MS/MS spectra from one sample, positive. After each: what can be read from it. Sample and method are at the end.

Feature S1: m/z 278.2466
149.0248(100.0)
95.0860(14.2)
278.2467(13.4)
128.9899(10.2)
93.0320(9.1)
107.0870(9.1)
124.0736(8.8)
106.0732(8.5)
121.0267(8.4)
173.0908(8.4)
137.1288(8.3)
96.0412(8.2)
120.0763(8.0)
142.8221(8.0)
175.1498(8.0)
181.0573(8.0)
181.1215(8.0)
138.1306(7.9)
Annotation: By mass alone: 95.0860 C7H11+. Retention time: 10.8 min.

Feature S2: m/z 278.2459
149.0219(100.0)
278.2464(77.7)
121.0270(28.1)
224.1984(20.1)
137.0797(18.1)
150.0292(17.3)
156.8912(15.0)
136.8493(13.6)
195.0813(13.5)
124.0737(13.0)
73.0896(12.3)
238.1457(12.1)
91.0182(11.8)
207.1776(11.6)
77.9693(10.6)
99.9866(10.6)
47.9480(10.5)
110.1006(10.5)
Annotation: Not annotated. Retention time: 11.4 min.

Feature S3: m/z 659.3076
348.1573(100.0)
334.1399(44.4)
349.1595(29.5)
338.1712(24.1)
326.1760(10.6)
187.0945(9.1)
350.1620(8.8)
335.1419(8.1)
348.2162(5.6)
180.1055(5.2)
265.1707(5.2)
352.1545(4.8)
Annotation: Tentative formulas, best first: C37H47N4O3S2+ 0.18. Retention time: 8.7 min.

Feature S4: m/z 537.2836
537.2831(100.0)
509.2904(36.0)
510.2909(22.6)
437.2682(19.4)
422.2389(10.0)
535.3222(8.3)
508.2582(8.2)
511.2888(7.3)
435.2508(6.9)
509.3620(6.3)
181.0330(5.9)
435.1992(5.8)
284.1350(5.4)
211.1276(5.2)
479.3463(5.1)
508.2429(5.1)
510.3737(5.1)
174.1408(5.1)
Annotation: Mass differences fit CO to 509.2904. Retention time: 11.7 min.

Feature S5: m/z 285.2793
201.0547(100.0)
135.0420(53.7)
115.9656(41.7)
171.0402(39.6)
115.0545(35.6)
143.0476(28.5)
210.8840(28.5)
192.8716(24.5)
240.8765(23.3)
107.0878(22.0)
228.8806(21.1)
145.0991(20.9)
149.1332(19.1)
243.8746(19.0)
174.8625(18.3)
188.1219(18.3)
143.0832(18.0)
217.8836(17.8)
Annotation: Tentative composition C18H37O2+. Much of the strong signal is not assigned to this ion. Retention time: 13.2 min.

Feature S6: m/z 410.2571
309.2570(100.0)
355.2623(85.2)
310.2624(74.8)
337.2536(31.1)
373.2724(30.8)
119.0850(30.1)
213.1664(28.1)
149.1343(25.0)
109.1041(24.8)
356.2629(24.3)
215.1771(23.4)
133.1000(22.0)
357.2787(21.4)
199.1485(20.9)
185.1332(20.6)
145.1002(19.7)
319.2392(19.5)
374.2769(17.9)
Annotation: By mass alone: 119.0850 C9H11+. Retention time: 7.9 min.

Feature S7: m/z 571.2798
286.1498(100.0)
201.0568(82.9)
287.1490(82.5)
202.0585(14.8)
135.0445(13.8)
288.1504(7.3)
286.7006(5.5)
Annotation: [2M+H]+ of C17H19NO3; a weak lead is Piperine, O=C(C=CC=Cc1ccc2c(c1)OCO2)N1CCCCC1 or something close to it. Another ion of the same compound would help confirm this. Estimated probability 0.61. Retention time: 7.6 min.
Peaks:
- m/z 287.1490 C14H23O6+
- m/z 286.1498 C13H22N2O5+•
- m/z 135.0445 C8H7O2+

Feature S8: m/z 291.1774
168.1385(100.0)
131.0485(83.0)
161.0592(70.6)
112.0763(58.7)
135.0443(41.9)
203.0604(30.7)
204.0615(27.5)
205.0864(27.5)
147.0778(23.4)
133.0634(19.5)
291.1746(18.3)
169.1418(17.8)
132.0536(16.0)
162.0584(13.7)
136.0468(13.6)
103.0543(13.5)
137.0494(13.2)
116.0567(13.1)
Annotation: By mass alone: 103.0543 C8H7+. Retention time: 7.8 min.

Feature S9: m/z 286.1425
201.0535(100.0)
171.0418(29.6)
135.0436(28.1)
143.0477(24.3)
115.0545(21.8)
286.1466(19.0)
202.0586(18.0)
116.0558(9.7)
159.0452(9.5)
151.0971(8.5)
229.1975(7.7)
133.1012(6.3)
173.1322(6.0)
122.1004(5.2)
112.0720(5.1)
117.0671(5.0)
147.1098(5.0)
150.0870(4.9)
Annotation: The ion is C17H20NO3+. This scan alone may not settle the call. Estimated probability 0.92. Retention time: 8.6 min.
Peaks:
- m/z 286.1466 C17H20NO3+ (precursor)
- m/z 201.0535 C12H9O3+ (loss of C5H11N)
- m/z 173.1322 C13H17+ (loss of C4H3NO3)
- m/z 143.0477 C10H7O+ (loss of C7H13NO2)
- m/z 135.0436 C8H7O2+ (loss of C9H13NO)
- m/z 133.1012 C10H13+ (loss of C7H7NO3)
- m/z 115.0545 C9H7+ (loss of C8H13NO3)

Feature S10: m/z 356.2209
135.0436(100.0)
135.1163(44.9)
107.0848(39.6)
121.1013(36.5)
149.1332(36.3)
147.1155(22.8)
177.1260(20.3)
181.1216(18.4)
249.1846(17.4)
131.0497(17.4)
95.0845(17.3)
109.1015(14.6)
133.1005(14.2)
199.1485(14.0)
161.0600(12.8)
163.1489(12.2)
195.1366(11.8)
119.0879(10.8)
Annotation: Tentative composition C22H30NO3+. Estimated probability 0.88. Retention time: 10.2 min.
Peaks:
- m/z 249.1846 C16H25O2+ (loss of C6H5NO)
- m/z 199.1485 C15H19+ (loss of C7H11NO3)
- m/z 195.1366 C12H19O2+ (loss of C10H11NO)
- m/z 181.1216 C11H17O2+ (loss of C11H13NO)
- m/z 177.1260 C12H17O+ (loss of C10H13NO2)
- m/z 163.1489 C12H19+ (loss of C10H11NO3)
- m/z 161.0600 C10H9O2+ (loss of C12H21NO)
- m/z 149.1332 C11H17+
- m/z 147.1155 C11H15+
- m/z 135.1163 C10H15+
- m/z 135.0436 C8H7O2+
- m/z 133.1005 C10H13+
- m/z 131.0497 C9H7O+
- m/z 121.1013 C9H13+
- m/z 109.1015 C8H13+
- m/z 107.0848 C8H11+
- m/z 95.0845 C7H11+

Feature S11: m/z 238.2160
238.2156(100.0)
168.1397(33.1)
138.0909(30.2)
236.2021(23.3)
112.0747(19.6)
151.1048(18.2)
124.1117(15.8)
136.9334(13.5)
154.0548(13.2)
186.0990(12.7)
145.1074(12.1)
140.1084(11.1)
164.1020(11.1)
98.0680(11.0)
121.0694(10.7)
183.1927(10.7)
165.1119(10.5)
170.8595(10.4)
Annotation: Tentative composition C15H28NO+. Retention time: 9.6 min.

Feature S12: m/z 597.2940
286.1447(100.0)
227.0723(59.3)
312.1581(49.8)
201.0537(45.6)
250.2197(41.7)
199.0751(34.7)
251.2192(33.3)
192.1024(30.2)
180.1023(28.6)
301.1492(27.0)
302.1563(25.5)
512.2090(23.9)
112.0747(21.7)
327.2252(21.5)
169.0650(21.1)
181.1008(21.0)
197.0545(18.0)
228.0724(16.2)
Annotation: Tentative composition C36H41N2O6+. Estimated probability 0.56. Retention time: 9.9 min.
Peaks:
- m/z 327.2252 C17H31N2O4+
- m/z 312.1581 C19H22NO3+
- m/z 301.1492 C14H23NO6+•
- m/z 286.1447 C17H20NO3+
- m/z 228.0724 C9H12N2O5+•
- m/z 227.0723 C17H9N+•
- m/z 201.0537 C12H9O3+
- m/z 199.0751 C13H11O2+
- m/z 197.0545 C8H9N2O4+
- m/z 192.1024 C11H14NO2+
- m/z 181.1008 C14H13+
- m/z 180.1023 C10H14NO2+
- m/z 169.0650 C12H9O+
- m/z 112.0747 C6H10NO+

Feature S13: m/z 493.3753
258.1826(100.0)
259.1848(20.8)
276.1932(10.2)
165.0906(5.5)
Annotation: Probably FA 10:2 amide of piperidine, C15H25NO, as [2M+Na]+. Another ion of the same compound would help confirm this. Estimated probability 0.73. Retention time: 9.3 min.
Peaks:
- m/z 258.1826 C15H25NNaO+
- m/z 165.0906 C10H13O2+

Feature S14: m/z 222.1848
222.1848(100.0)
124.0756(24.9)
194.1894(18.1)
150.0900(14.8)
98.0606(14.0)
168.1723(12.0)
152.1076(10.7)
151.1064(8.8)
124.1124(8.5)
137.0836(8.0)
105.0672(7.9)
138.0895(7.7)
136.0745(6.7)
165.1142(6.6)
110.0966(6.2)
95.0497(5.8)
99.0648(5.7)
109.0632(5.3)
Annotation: Probably FA 10:2 amide of pyrrolidine, C14H23NO, as [M+H]+. Estimated probability 0.76. Retention time: 8.5 min.
Peaks:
- m/z 222.1848 C14H24NO+ (precursor)
- m/z 194.1894 C13H24N+ (loss of CO)
- m/z 165.1142 C10H15NO+•
- m/z 152.1076 C9H14NO+ (loss of C5H10)
- m/z 150.0900 C9H12NO+ (loss of C5H12)
- m/z 137.0836 C8H11NO+•
- m/z 136.0745 C8H10NO+ (loss of C6H14)
- m/z 124.1124 C8H14N+ (loss of C6H10O)
- m/z 124.0756 C7H10NO+ (loss of C7H14)
- m/z 110.0966 C7H12N+ (loss of C7H12O)
- m/z 98.0606 C5H8NO+ (loss of C9H16)
- m/z 95.0497 C6H7O+ (loss of C8H17N)

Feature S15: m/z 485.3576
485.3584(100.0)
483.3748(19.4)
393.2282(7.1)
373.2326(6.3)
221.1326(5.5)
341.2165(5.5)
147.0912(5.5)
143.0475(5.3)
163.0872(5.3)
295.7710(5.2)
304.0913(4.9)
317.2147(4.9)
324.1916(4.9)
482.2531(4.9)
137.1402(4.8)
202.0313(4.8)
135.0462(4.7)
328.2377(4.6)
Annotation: By mass alone: 147.0912 C9H11N2+. Retention time: 12.2 min.

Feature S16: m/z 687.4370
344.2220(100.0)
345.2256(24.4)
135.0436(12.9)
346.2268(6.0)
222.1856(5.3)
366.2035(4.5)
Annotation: Tentative composition C42H59N2O6+. Estimated probability 0.86. Retention time: 9.9 min.
Peaks:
- m/z 344.2220 C21H30NO3+
- m/z 222.1856 C14H24NO+
- m/z 135.0436 C8H7O2+

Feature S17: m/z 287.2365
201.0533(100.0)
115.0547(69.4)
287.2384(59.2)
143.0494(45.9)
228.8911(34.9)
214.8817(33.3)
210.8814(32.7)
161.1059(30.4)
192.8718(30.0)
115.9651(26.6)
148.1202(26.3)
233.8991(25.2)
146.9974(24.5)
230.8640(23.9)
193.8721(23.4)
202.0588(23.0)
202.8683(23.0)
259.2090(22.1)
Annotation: Tentative composition C20H31O+. Much of the strong signal is not assigned to this ion. Retention time: 13.6 min.

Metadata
Source: Homo sapiens
Mass spectrometer: maXis
Study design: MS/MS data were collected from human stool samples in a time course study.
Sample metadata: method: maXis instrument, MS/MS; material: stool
Title: Human Stool Study from Human Stool
Repository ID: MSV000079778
